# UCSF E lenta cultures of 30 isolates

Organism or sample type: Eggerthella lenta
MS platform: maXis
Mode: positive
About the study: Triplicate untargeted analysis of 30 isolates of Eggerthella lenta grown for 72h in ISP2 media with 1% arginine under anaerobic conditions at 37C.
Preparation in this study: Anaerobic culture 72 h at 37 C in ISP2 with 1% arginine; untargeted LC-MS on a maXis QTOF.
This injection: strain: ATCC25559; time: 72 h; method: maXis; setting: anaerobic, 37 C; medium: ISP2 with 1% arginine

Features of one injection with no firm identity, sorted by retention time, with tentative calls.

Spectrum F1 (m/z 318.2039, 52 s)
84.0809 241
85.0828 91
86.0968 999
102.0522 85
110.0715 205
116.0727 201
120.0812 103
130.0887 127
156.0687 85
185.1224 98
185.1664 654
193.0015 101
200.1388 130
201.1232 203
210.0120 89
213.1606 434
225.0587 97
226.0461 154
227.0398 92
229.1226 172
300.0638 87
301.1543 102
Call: Best ion formula, uncertain: C14H28N3O5+. Estimated probability 0.54.
Structure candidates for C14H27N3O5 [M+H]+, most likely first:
  Val-Leu-Ser, CC(C)CC(NC(=O)C(N)C(C)C)C(=O)NC(CO)C(=O)O, p=0.14
  Leu-Val-Ser, CC(C)CC(N)C(=O)NC(C(=O)NC(CO)C(=O)O)C(C)C, p=0.07
  Val-Ile-Ser, CCC(C)C(NC(=O)C(N)C(C)C)C(=O)NC(CO)C(=O)O, p=0.06
  Ser-Leu-Val, CC(C)CC(NC(=O)C(N)CO)C(=O)NC(C(=O)O)C(C)C, p=0.05
  Ile-Val-Ser, CCC(C)C(N)C(=O)NC(C(=O)NC(CO)C(=O)O)C(C)C, p=0.04
  not listed, p=0.64

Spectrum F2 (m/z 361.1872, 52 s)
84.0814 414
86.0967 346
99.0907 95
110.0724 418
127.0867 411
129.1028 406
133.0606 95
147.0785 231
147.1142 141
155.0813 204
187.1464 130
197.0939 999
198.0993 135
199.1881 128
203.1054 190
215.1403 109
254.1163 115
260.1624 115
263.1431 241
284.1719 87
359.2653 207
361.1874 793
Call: Formula candidates: C18H25N4O4+ 0.11. Low-mass fragments fit 129.1028 C6H13N2O+, 86.0967 C5H12N+, 84.0814 C5H10N+.

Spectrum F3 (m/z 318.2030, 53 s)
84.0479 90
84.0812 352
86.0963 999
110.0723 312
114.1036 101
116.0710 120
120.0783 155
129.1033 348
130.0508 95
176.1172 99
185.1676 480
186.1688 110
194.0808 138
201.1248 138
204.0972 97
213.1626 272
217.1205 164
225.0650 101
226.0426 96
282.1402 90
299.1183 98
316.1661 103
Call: Best ion formula, uncertain: C14H28N3O5+. Estimated probability 0.60.
Structure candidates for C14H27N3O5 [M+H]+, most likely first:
  Leu-Val-Ser, CC(C)CC(N)C(=O)NC(C(=O)NC(CO)C(=O)O)C(C)C, p=0.14
  Val-Leu-Ser, CC(C)CC(NC(=O)C(N)C(C)C)C(=O)NC(CO)C(=O)O, p=0.07
  Val-Ile-Ser, CCC(C)C(NC(=O)C(N)C(C)C)C(=O)NC(CO)C(=O)O, p=0.07
  Ile-Val-Ser, CCC(C)C(N)C(=O)NC(C(=O)NC(CO)C(=O)O)C(C)C, p=0.06
  not listed, p=0.66

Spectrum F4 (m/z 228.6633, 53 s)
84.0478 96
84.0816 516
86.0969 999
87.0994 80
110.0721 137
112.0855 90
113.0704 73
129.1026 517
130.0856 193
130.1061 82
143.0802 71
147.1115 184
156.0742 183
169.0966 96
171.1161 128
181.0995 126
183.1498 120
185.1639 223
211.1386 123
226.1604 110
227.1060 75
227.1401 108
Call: Not annotated.

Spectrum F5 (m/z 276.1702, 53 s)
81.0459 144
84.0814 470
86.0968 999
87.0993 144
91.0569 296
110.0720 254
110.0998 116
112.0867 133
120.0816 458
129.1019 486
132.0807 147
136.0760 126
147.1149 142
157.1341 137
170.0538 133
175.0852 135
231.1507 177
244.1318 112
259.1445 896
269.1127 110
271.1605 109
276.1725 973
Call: Best ion formula, uncertain: C15H22N3O2+. Estimated probability 0.58.

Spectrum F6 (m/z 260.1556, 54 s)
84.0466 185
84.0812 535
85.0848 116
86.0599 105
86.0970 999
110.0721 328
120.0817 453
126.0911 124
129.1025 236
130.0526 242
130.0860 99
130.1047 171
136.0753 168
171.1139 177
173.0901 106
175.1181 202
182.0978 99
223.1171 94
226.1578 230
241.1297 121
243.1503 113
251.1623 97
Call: Unassigned.

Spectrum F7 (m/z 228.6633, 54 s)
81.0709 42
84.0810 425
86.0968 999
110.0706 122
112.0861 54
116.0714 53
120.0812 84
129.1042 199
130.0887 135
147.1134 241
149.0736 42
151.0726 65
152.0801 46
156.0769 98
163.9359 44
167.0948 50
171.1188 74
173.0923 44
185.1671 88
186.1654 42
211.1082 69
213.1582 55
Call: Unknown.

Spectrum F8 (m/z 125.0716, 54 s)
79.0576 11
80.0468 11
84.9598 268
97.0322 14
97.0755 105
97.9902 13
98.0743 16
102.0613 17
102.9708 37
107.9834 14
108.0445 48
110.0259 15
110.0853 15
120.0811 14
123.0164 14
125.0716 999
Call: Ion formula C6H9N2O+; adduct and structure open. This scan alone may not settle the call.

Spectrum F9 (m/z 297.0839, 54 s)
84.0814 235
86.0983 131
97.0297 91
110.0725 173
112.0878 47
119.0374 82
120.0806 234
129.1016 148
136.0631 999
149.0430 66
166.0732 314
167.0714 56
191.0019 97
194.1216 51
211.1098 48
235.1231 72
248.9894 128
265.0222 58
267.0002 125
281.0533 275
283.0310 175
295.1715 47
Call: Low-mass fragments fit 167.0714 C9H11O3+, 120.0806 C8H10N+, 84.0814 C5H10N+.

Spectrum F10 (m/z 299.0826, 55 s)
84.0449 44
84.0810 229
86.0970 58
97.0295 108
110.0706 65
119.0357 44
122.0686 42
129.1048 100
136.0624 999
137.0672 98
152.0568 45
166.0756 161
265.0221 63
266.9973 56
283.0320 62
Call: Low-mass fragments fit 97.0295 C5H5O2+, 86.0970 C5H12N+, 84.0810 C5H10N+.

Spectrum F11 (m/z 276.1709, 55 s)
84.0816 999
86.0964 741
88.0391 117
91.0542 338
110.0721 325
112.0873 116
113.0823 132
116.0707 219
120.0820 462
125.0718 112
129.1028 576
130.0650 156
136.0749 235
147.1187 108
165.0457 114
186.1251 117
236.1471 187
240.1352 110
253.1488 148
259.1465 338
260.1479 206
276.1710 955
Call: Ion C15H22N3O2+, likely [M+H]+ of C15H21N3O2; structure open. Estimated probability 0.71.

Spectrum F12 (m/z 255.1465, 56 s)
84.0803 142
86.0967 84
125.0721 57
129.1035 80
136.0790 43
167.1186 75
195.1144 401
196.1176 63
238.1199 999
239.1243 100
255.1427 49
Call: Ion C11H19N4O3+, likely [M+H]+ of C11H18N4O3; structure open. Estimated probability 0.74.
Structure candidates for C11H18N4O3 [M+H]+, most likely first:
  NC(=O)NCCCC1NC(=O)C2CCCN2C1=O (in silico), p=0.22
  not listed, p=0.78

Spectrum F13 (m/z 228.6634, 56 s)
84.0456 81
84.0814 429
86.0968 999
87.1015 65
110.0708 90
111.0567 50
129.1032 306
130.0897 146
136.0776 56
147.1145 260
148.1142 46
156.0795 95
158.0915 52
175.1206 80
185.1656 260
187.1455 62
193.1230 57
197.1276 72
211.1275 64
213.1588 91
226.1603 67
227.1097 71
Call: Unassigned.

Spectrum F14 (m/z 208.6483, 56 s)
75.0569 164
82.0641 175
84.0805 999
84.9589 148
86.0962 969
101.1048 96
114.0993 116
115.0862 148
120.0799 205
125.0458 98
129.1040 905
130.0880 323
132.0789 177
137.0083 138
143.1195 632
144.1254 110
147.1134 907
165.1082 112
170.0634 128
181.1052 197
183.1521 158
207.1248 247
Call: Not annotated.

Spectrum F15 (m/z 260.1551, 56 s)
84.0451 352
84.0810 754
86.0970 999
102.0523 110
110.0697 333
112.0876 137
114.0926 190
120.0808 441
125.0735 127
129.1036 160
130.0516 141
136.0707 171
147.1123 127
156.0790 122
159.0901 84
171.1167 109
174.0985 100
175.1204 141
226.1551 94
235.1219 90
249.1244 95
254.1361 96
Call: Low-mass fragments fit 84.0451 C4H6NO+.

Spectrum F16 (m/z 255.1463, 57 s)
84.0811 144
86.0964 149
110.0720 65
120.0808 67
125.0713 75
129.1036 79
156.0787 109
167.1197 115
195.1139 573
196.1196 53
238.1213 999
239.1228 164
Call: Ion C11H19N4O3+, likely [M+H]+ of C11H18N4O3; structure open.

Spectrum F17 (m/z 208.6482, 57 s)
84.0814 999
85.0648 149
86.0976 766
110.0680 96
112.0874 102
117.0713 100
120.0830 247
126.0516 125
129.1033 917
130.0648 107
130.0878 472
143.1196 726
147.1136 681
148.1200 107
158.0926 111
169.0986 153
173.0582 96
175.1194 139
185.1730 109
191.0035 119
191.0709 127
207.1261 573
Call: Unknown.

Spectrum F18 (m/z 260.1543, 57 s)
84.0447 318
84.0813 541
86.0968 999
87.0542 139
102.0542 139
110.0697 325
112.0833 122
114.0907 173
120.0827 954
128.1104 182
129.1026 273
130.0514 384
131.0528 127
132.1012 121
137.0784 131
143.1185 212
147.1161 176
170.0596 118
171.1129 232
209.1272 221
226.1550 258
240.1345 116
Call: Low-mass fragments fit 143.1185 C7H15N2O+, 86.0968 C5H12N+, 84.0813 C5H10N+, 84.0447 C4H6NO+.

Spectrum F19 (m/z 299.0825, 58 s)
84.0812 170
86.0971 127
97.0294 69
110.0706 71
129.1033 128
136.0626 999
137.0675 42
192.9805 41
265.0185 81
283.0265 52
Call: Formula candidates: C11H15N4O4S+ 0.09. Low-mass fragments fit 129.1033 C6H13N2O+, 97.0294 C5H5O2+, 86.0971 C5H12N+, 84.0812 C5H10N+.

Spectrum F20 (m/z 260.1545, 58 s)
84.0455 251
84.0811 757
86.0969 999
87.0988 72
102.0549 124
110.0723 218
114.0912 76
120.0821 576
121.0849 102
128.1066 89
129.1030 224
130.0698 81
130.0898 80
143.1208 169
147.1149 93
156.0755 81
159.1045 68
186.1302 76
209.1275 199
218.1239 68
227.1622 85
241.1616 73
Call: Low-mass fragments fit 129.1030 C6H13N2O+, 86.0969 C5H12N+, 84.0811 C5H10N+, 84.0455 C4H6NO+.

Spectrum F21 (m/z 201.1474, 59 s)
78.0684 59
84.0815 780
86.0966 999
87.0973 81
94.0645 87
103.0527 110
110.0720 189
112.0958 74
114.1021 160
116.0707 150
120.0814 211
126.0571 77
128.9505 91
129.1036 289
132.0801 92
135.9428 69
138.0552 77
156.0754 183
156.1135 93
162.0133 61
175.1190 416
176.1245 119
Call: Not annotated.

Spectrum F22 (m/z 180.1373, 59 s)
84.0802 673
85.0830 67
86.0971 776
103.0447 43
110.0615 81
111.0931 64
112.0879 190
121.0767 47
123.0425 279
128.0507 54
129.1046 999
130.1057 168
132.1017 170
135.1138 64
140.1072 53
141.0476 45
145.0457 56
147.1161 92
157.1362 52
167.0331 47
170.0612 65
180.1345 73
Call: Low-mass fragments fit 86.0971 C5H12N+, 84.0802 C5H10N+.
